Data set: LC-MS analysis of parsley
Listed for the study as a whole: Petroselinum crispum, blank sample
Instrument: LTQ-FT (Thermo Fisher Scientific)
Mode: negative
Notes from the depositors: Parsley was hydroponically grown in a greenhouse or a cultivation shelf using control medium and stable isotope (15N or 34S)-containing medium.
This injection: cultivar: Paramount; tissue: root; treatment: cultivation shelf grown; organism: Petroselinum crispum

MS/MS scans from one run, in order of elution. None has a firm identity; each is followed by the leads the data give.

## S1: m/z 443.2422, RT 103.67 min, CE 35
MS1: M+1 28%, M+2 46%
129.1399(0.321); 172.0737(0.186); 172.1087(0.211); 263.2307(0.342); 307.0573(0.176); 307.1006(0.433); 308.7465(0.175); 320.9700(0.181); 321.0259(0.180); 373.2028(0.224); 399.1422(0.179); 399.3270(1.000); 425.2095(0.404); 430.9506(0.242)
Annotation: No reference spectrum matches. No confident formula.

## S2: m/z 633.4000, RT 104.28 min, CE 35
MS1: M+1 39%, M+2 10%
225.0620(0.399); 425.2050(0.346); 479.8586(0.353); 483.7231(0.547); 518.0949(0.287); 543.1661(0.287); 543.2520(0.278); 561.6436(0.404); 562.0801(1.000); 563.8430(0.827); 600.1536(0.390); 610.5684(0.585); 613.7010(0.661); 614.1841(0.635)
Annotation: Tentative composition C36H57O9-. Some main peaks are unassigned, so the spectrum may be mixed.

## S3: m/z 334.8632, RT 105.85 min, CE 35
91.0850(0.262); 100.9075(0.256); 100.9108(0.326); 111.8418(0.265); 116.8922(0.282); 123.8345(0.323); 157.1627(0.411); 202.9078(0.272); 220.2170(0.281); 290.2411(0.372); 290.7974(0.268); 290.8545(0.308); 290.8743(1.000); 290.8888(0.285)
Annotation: Likely inorganic or metal-containing ion.
